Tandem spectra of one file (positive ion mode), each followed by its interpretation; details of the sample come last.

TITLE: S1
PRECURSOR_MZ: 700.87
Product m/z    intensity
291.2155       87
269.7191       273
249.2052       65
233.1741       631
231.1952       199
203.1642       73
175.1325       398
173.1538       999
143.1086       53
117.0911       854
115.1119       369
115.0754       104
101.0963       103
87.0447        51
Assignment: By mass alone: 173.1538 C10H21O2+, 117.0911 C6H13O2+, 115.1119 C7H15O+, 115.0754 C6H11O2+, 101.0963 C6H13O+, 87.0447 C4H7O2+. Formula: undetermined. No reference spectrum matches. RT 592 s.

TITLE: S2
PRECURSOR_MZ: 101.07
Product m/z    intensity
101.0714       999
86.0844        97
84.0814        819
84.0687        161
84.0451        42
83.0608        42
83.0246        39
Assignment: By mass alone: 83.0608 C4H7N2+. Formula: undetermined. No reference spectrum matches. RT 593 s.

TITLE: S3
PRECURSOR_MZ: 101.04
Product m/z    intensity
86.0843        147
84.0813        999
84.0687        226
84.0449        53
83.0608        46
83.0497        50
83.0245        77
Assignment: Formula: undetermined. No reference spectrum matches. RT 594 s.

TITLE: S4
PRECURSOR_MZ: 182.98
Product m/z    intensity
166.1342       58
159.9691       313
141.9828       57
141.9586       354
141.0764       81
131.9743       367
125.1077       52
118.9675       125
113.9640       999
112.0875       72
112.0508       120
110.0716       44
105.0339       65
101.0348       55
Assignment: Likely iron adduct ion: FeC6H9NS+. RT 595 s.

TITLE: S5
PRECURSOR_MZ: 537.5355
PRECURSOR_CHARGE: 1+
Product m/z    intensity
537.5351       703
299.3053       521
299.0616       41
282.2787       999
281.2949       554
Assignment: Formula: undetermined. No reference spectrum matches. RT 596 s.

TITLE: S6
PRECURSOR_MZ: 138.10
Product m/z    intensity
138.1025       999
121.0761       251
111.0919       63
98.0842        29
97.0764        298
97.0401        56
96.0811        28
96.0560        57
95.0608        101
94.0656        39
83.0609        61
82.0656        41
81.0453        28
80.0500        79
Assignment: Formula: undetermined. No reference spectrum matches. RT 603 s.

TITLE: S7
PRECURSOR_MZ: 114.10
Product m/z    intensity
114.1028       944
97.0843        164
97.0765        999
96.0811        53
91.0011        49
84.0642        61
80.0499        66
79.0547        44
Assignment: Formula: undetermined. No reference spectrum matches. RT 613 s.

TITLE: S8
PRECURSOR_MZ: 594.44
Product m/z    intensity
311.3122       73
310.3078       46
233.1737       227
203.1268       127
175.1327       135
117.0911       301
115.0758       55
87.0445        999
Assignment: By mass alone: 117.0911 C6H13O2+, 115.0758 C6H11O2+, 87.0445 C4H7O2+. Formula: undetermined. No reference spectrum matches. RT 614 s.

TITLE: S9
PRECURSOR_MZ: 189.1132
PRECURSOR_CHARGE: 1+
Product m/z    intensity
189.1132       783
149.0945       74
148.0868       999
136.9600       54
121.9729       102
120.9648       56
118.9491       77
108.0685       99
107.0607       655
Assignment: By mass alone: 148.0868 C8H10N3+, 107.0607 C6H7N2+. Formula: undetermined. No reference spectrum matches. RT 621 s.

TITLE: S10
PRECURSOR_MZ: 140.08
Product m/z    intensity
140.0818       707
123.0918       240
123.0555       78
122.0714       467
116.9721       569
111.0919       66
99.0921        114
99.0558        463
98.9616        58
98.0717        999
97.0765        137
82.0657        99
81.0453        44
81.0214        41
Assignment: By mass alone: 98.0717 C4H8N3+. Formula: undetermined. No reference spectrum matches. RT 621 s.

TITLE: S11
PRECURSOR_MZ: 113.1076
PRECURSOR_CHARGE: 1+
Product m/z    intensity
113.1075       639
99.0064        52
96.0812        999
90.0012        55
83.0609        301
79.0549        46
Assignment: By mass alone: 96.0812 C6H10N+, 83.0609 C4H7N2+. Formula: undetermined. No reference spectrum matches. RT 623 s.

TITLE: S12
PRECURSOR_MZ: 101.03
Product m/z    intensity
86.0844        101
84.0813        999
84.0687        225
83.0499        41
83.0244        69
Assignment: Formula: undetermined. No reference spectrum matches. RT 633 s.

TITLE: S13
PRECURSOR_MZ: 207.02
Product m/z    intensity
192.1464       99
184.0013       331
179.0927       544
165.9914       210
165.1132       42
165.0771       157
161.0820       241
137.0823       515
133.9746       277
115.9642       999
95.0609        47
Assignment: Formula: undetermined. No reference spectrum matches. RT 635 s.

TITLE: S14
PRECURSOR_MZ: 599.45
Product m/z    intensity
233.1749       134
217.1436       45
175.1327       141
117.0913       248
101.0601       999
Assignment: By mass alone: 117.0913 C6H13O2+, 101.0601 C5H9O2+. Formula: undetermined. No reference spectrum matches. RT 636 s.

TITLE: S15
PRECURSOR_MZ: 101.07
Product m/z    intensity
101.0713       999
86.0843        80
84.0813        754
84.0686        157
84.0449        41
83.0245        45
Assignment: By mass alone: 84.0449 C4H6NO+. Formula: undetermined. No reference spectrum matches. RT 638 s.

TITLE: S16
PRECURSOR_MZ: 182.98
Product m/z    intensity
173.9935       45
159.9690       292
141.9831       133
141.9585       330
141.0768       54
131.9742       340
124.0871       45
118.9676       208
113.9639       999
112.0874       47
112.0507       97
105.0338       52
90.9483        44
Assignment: Likely inorganic or metal-containing ion. RT 639 s.

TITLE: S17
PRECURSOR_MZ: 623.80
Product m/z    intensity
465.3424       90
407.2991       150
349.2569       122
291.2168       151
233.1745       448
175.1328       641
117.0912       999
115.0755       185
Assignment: By mass alone: 117.0912 C6H13O2+, 115.0755 C6H11O2+. Formula: undetermined. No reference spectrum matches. RT 641 s.

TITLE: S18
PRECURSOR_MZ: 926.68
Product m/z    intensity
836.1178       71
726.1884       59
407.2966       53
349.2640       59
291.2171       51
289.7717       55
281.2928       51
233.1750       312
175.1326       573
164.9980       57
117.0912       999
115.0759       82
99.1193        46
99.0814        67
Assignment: By mass alone: 117.0912 C6H13O2+, 115.0759 C6H11O2+. Formula: undetermined. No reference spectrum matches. RT 641 s.

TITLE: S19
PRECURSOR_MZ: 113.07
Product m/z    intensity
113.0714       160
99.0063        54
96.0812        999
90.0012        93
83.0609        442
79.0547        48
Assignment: By mass alone: 83.0609 C4H7N2+. Formula: undetermined. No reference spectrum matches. RT 645 s.

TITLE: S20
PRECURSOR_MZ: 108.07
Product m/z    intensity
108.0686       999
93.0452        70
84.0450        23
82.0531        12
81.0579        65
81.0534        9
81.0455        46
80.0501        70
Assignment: By mass alone: 93.0452 C5H5N2+, 80.0501 C5H6N+. Formula: undetermined. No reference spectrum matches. RT 646 s.

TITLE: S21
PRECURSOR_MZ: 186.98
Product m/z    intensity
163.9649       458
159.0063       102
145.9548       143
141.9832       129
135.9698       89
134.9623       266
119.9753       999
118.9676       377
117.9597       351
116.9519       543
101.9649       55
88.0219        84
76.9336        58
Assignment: Likely inorganic or metal-containing ion. RT 652 s.

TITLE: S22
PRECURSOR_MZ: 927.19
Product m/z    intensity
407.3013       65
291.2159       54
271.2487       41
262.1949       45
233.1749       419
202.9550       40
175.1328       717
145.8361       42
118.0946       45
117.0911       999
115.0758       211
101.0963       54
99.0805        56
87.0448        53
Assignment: By mass alone: 117.0911 C6H13O2+, 115.0758 C6H11O2+, 101.0963 C6H13O+, 99.0805 C6H11O+. Formula: undetermined. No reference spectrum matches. RT 657 s.

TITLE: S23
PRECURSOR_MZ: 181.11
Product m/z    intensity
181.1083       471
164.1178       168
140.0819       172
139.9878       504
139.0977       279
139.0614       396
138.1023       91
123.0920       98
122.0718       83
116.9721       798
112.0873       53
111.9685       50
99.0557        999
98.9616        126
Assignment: By mass alone: 140.0819 C6H10N3O+, 139.0977 C6H11N4+, 139.0614 C5H7N4O+, 138.1023 C7H12N3+, 123.0920 C7H11N2+, 122.0718 C6H8N3+, 112.0873 C5H10N3+, 99.0557 C4H7N2O+. Formula: undetermined. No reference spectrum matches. RT 662 s.

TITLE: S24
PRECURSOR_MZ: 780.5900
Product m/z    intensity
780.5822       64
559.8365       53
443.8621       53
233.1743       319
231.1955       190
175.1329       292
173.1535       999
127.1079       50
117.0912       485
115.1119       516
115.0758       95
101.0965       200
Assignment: By mass alone: 173.1535 C10H21O2+, 117.0912 C6H13O2+, 115.1119 C7H15O+, 115.0758 C6H11O2+, 101.0965 C6H13O+. Formula: undetermined. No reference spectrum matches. RT 666 s.

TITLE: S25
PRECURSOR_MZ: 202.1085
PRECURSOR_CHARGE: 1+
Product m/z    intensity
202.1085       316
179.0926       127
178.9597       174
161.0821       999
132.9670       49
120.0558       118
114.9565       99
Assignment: By mass alone: 161.0821 C8H9N4+, 120.0558 C6H6N3+. Formula: undetermined. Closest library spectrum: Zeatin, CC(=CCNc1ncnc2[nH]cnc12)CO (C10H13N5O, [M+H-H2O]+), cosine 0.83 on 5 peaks; too weak to name it. RT 668 s.

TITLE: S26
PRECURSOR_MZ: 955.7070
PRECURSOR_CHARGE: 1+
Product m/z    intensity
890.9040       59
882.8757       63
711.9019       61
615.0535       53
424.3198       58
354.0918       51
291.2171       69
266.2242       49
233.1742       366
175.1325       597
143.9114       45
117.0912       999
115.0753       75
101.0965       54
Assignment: By mass alone: 117.0912 C6H13O2+, 115.0753 C6H11O2+, 101.0965 C6H13O+. Formula: undetermined. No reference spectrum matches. RT 674 s.

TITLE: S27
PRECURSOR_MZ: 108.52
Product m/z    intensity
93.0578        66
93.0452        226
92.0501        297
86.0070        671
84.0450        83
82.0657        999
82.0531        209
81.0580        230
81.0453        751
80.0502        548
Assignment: Formula: undetermined. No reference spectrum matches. RT 694 s.

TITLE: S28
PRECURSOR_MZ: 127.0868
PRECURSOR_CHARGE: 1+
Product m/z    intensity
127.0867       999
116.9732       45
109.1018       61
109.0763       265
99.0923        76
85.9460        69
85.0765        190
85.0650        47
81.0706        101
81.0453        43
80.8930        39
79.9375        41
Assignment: By mass alone: 109.0763 C6H9N2+, 99.0923 C5H11N2+, 85.0765 C4H9N2+, 85.0650 C5H9O+, 81.0453 C4H5N2+. Formula: undetermined. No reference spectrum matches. RT 712 s.

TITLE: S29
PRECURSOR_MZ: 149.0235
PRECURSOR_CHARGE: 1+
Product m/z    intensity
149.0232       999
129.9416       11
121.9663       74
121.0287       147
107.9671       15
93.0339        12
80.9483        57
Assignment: By mass alone: 93.0339 C6H5O+. Formula: undetermined. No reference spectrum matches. RT 713 s.

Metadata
Organism: Homo sapiens
MS platform: Q Exactive
Study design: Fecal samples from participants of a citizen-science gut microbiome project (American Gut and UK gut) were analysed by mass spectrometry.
Method: Q Exactive
Material: feces
Study: AMG SeedGrant
